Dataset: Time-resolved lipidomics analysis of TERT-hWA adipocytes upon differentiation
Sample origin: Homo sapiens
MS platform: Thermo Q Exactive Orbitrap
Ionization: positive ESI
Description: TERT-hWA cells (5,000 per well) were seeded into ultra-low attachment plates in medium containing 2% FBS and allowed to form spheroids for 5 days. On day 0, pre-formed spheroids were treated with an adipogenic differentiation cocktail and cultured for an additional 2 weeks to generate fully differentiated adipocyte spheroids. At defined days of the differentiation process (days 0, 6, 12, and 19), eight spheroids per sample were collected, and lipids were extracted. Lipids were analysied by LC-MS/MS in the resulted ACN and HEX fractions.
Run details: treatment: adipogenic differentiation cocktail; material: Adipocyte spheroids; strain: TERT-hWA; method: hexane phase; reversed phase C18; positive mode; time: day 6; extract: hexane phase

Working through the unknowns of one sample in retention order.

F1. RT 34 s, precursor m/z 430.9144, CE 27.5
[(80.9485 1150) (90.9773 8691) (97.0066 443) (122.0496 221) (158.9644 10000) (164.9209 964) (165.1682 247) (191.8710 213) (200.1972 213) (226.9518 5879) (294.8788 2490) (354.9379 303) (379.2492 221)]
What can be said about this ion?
Reads as salt cluster ion (C6H6O12Na7+).

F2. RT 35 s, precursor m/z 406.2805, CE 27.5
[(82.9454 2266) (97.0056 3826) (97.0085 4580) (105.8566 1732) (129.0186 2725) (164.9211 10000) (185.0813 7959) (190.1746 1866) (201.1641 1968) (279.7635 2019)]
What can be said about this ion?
Tentative composition C20H40NO7+. The call may need more than this one scan. Some main peaks are unassigned, so the spectrum may be mixed.

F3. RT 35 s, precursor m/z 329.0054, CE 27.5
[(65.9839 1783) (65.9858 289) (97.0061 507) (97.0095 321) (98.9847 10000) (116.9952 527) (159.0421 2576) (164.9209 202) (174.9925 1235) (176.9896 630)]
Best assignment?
Tentative composition C9H19Cl3O4P+. What was isolated is the M+2 isotope of that ion.

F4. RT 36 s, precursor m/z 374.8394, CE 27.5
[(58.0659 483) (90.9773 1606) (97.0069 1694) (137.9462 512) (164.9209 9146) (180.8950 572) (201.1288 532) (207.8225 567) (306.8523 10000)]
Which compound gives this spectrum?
Likely inorganic or metal-containing ion.

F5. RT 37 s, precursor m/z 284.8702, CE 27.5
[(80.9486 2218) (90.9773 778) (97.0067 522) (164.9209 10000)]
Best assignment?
Likely inorganic or metal-containing ion. The spectrum may be mixed.

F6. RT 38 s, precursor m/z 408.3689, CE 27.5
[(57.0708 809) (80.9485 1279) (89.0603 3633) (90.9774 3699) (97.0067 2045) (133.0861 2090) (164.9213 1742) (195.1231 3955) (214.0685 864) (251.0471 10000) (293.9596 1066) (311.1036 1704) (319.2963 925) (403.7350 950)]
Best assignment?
Tentative composition C22H50NO5+. Some main peaks are unassigned, so the spectrum may be mixed. The spectrum may be mixed.

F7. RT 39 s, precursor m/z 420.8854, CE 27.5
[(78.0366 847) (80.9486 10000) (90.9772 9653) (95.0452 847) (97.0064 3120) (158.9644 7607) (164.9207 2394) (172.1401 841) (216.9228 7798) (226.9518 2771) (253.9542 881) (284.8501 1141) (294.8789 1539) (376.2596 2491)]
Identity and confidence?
Likely inorganic or metal-containing ion.

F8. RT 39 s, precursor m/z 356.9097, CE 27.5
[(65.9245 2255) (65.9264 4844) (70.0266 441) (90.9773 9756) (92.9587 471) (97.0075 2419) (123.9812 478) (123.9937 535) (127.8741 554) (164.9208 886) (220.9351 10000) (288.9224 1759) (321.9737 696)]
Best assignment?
Likely inorganic or metal-containing ion.
